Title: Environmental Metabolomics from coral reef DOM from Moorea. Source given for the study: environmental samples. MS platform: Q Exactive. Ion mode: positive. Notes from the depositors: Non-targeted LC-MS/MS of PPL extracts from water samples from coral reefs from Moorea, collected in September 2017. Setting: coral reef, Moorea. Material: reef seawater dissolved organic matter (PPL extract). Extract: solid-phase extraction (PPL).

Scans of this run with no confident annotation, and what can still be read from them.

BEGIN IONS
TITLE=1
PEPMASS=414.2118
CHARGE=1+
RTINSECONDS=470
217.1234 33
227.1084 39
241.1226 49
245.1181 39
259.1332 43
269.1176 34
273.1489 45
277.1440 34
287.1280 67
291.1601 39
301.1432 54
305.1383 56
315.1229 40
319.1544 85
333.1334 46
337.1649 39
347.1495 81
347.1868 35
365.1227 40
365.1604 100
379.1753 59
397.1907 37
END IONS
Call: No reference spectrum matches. No confident formula.

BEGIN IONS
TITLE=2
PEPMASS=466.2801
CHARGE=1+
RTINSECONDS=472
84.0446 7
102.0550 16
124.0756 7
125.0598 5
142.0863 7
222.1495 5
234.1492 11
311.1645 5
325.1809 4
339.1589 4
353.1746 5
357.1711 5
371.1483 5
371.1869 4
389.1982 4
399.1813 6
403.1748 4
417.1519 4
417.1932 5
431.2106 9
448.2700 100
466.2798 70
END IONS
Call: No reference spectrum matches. No confident formula. Fragments with one fitting formula: 142.0863 C7H12NO2+, 124.0756 C7H10NO+, 102.0550 C4H8NO2+, 84.0446 C4H6NO+.

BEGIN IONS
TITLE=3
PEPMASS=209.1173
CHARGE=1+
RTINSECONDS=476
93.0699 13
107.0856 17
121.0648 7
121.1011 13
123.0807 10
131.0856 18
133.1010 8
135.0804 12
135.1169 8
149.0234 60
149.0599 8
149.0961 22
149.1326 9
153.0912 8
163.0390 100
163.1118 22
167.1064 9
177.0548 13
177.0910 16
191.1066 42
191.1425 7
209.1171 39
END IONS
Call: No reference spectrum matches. No confident formula. Fragments with one fitting formula: 163.1118 C11H15O+, 149.1326 C11H17+, 149.0961 C10H13O+, 135.1169 C10H15+, 135.0804 C9H11O+, 133.1010 C10H13+, 131.0856 C10H11+, 123.0807 C8H11O+, 121.1011 C9H13+, 121.0648 C8H9O+, 107.0856 C8H11+, 93.0699 C7H9+.

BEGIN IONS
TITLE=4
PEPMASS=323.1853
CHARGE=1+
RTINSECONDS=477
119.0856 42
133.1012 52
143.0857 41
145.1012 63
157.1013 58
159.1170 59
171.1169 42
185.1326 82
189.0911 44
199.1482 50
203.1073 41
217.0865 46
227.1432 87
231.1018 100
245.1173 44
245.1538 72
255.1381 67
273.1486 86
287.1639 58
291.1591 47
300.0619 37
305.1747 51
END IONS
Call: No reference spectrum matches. No confident formula. Fragments with one fitting formula: 171.1169 C13H15+, 159.1170 C12H15+, 157.1013 C12H13+, 145.1012 C11H13+, 143.0857 C11H11+, 133.1012 C10H13+, 119.0856 C9H11+.

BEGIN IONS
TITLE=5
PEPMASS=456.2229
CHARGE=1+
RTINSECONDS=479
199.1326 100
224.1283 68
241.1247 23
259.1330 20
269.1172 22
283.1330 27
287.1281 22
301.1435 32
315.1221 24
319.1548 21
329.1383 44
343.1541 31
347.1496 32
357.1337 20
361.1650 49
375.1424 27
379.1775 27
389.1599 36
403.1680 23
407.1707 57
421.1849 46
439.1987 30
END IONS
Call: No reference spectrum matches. No confident formula.

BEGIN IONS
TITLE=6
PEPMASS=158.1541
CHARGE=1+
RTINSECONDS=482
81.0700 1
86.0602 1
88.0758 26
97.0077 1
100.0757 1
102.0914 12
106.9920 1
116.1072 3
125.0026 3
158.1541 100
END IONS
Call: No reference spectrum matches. No confident formula. Fragments with one fitting formula: 116.1072 C6H14NO+, 102.0914 C5H12NO+, 88.0758 C4H10NO+.

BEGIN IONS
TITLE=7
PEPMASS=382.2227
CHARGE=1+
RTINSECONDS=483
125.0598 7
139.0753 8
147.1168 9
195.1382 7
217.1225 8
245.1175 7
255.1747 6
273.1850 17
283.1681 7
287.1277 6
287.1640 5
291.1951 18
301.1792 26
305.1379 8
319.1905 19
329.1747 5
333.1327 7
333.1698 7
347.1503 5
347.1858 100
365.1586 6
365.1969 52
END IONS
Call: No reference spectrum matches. No confident formula. Fragments with one fitting formula: 147.1168 C11H15+, 125.0598 C7H9O2+.

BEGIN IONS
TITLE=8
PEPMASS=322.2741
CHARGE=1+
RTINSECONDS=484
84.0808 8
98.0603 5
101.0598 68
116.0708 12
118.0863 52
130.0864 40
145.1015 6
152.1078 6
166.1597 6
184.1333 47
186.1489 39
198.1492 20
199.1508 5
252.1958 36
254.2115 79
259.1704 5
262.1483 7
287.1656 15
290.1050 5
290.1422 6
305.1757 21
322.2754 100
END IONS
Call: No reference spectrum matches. No confident formula. Fragments with one fitting formula: 166.1597 C11H20N+, 130.0864 C6H12NO2+, 118.0863 C5H12NO2+, 116.0708 C5H10NO2+, 101.0598 C5H9O2+, 98.0603 C5H8NO+, 84.0808 C5H10N+.

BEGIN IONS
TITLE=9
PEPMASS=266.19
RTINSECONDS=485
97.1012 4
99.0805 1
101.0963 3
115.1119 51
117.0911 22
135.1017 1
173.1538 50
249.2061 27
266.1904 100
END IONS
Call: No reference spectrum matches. No confident formula. Fragments with one fitting formula: 173.1538 C10H21O2+, 117.0911 C6H13O2+, 115.1119 C7H15O+, 101.0963 C6H13O+.

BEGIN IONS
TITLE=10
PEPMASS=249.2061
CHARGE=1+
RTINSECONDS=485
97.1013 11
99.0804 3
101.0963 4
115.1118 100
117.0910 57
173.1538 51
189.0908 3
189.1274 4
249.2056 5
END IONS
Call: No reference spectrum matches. No confident formula. Fragments with one fitting formula: 173.1538 C10H21O2+, 117.0910 C6H13O2+, 115.1118 C7H15O+.

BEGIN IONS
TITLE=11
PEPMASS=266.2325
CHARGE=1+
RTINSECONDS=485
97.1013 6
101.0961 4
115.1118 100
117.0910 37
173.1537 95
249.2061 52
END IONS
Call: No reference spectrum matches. No confident formula.

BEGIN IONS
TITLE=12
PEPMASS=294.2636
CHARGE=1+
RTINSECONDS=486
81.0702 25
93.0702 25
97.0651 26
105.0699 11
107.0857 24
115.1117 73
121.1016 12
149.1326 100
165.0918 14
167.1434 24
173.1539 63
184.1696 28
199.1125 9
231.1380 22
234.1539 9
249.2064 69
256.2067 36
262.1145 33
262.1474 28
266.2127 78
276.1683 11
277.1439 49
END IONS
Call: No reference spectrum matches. No confident formula. Fragments with one fitting formula: 93.0702 C7H9+, 81.0702 C6H9+.

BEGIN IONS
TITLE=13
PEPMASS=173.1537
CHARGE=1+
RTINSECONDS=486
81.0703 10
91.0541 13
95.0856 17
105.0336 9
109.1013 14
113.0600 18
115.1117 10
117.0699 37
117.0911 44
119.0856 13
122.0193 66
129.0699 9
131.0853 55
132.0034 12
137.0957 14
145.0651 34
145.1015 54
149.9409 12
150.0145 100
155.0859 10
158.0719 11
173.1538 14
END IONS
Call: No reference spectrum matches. No confident formula. Fragments with one fitting formula: 117.0911 C6H13O2+, 115.1117 C7H15O+.

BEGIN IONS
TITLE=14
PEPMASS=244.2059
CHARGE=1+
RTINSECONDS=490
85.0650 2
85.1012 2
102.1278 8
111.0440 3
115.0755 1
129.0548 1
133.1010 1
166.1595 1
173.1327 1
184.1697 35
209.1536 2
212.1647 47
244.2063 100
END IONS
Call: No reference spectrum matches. No confident formula.

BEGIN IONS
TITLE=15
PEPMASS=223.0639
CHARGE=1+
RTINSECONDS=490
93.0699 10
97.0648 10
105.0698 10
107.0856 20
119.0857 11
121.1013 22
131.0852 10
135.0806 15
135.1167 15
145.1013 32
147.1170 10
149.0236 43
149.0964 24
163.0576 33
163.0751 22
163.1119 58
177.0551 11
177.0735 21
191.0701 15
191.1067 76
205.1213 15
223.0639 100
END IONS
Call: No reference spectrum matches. No confident formula. Fragments with one fitting formula: 135.0806 C9H11O+, 131.0852 C10H11+, 119.0857 C9H11+, 107.0856 C8H11+, 105.0698 C8H9+, 97.0648 C6H9O+, 93.0699 C7H9+.

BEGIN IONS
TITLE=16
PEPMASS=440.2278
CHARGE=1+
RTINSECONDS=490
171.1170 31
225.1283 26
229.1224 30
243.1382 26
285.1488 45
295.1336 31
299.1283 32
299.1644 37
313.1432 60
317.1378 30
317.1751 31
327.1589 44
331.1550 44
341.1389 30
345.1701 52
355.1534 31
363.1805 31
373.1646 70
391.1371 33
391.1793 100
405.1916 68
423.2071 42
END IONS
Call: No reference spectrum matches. No confident formula. Fragments with one fitting formula: 171.1170 C13H15+.

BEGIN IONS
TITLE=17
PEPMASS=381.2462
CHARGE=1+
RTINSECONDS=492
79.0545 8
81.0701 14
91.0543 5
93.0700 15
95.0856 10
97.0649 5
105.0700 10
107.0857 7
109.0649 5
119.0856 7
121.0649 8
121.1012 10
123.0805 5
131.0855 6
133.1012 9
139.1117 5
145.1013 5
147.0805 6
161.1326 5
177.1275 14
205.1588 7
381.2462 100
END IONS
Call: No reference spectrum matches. No confident formula. Fragments with one fitting formula: 161.1326 C12H17+, 145.1013 C11H13+, 139.1117 C9H15O+, 133.1012 C10H13+, 131.0855 C10H11+, 123.0805 C8H11O+, 121.1012 C9H13+, 121.0649 C8H9O+, 119.0856 C9H11+, 109.0649 C7H9O+, 107.0857 C8H11+, 105.0700 C8H9+, 97.0649 C6H9O+, 95.0856 C7H11+, 93.0700 C7H9+, 91.0543 C7H7+, 81.0701 C6H9+, 79.0545 C6H7+. Often a marker: 91.0543 (benzyl or tropylium); isomers are possible.

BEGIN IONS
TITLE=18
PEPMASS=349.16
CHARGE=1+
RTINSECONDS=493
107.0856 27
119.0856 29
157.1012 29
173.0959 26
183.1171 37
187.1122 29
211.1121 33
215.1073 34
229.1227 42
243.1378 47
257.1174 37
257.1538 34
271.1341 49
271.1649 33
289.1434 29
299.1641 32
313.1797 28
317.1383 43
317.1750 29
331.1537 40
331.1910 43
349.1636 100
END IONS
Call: Probably not a sample metabolite as such: calcium adduct ion, CaC14H31NO4S+. Estimated probability 0.60.

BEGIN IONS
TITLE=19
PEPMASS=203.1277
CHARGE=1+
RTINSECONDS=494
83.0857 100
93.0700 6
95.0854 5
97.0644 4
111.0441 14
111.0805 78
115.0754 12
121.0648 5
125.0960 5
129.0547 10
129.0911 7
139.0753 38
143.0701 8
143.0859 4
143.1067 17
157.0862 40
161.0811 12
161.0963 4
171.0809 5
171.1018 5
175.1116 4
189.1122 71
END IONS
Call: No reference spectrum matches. No confident formula. Fragments with one fitting formula: 161.0811 C7H13O4+, 157.0862 C8H13O3+, 143.1067 C8H15O2+, 143.0701 C7H11O3+, 129.0911 C7H13O2+, 129.0547 C6H9O3+, 115.0754 C6H11O2+, 111.0805 C7H11O+, 83.0857 C6H11+.

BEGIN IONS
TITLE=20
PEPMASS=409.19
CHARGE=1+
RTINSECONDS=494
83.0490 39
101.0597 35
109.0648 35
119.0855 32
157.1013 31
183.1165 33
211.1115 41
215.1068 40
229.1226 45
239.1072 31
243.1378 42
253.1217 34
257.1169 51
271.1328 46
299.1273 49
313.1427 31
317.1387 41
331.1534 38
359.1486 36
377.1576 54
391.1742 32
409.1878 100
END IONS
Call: Probably not a sample metabolite as such: calcium adduct ion, CaC17H36NO5Cl+. Estimated probability 0.66.

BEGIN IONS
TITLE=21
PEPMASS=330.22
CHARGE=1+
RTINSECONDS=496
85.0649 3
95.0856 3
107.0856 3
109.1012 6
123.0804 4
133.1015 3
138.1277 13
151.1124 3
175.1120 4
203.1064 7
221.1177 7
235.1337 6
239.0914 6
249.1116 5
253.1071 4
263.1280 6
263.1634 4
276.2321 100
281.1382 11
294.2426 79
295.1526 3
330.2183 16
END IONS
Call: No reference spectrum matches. No confident formula. Fragments with one fitting formula: 138.1277 C9H16N+, 109.1012 C8H13+.

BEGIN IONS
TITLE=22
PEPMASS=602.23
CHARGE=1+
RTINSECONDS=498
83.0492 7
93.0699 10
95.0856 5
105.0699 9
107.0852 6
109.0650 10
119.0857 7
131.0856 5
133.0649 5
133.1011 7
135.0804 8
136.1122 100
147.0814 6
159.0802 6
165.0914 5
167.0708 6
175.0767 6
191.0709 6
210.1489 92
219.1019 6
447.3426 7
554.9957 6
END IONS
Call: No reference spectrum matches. No confident formula. Fragments with one fitting formula: 167.0708 C9H11O3+, 165.0914 C10H13O2+, 136.1122 C9H14N+, 135.0804 C9H11O+, 133.1011 C10H13+, 131.0856 C10H11+, 119.0857 C9H11+, 109.0650 C7H9O+, 107.0852 C8H11+, 105.0699 C8H9+, 95.0856 C7H11+, 93.0699 C7H9+, 83.0492 C5H7O+.
